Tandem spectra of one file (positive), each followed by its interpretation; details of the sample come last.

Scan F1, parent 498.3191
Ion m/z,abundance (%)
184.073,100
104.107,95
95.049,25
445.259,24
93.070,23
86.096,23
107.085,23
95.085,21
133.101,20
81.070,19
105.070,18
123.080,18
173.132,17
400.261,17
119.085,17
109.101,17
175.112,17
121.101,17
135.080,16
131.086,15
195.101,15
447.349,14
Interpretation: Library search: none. No formula scored well. Fragments with one fitting formula: 173.132 C13H17+, 135.080 C9H11O+, 131.086 C10H11+, 123.080 C8H11O+, 121.101 C9H13+, 119.085 C9H11+, 109.101 C8H13+, 107.085 C8H11+, 105.070 C8H9+, 104.107 C5H14NO+, 95.085 C7H11+, 95.049 C6H7O+, 93.070 C7H9+, 86.096 C5H12N+, 81.070 C6H9+. Retention 567 s.

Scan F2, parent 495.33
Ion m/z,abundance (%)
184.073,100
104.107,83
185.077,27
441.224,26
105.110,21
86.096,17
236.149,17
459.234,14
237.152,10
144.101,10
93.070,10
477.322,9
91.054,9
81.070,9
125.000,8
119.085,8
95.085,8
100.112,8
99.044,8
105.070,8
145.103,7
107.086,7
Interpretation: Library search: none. No formula scored well. Fragments with one fitting formula: 119.085 C9H11+, 107.086 C8H11+, 105.070 C8H9+, 104.107 C5H14NO+, 100.112 C6H14N+, 99.044 C5H7O2+, 95.085 C7H11+, 93.070 C7H9+, 91.054 C7H7+, 86.096 C5H12N+, 81.070 C6H9+. Retention 590 s.

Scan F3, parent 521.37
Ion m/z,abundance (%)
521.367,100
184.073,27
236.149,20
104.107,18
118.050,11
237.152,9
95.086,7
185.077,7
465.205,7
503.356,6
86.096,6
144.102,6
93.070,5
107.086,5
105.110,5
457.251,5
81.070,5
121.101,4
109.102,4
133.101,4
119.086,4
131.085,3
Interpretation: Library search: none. No formula scored well. Fragments with one fitting formula: 144.102 C7H14NO2+, 131.085 C10H11+, 121.101 C9H13+, 119.086 C9H11+, 118.050 C4H8NO3+, 109.102 C8H13+, 107.086 C8H11+, 104.107 C5H14NO+, 95.086 C7H11+, 93.070 C7H9+, 86.096 C5H12N+, 81.070 C6H9+. Retention 599 s.

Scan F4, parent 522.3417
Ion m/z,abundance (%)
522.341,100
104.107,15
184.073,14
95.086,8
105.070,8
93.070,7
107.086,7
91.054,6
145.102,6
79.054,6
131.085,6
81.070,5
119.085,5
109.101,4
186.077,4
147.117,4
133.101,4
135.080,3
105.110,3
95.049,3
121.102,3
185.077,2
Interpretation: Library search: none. No formula scored well. Fragments with one fitting formula: 147.117 C11H15+, 135.080 C9H11O+, 131.085 C10H11+, 121.102 C9H13+, 119.085 C9H11+, 109.101 C8H13+, 107.086 C8H11+, 105.070 C8H9+, 104.107 C5H14NO+, 95.086 C7H11+, 95.049 C6H7O+, 93.070 C7H9+, 91.054 C7H7+, 81.070 C6H9+, 79.054 C6H7+. Retention 600 s.

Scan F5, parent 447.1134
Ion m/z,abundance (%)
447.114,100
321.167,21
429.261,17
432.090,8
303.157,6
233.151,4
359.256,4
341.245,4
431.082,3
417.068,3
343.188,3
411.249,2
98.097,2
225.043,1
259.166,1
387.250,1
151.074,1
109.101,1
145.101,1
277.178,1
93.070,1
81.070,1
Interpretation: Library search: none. No formula scored well. Fragments with one fitting formula: 109.101 C8H13+, 98.097 C6H12N+, 93.070 C7H9+. Retention 612 s.

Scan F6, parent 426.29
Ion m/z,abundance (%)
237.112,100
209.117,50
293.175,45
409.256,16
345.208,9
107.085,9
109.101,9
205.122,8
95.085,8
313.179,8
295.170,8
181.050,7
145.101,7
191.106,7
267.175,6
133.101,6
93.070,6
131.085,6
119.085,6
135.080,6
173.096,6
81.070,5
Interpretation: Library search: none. No formula scored well. Fragments with one fitting formula: 135.080 C9H11O+, 131.085 C10H11+, 119.085 C9H11+, 109.101 C8H13+, 107.085 C8H11+, 95.085 C7H11+, 93.070 C7H9+, 81.070 C6H9+. Retention 631 s.

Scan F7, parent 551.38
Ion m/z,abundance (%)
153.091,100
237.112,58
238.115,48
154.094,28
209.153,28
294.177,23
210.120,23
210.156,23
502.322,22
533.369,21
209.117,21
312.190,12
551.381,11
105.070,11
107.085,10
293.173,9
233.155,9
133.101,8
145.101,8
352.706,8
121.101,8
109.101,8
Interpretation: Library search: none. No formula scored well. Fragments with one fitting formula: 121.101 C9H13+, 109.101 C8H13+, 107.085 C8H11+, 105.070 C8H9+. Retention 660 s.
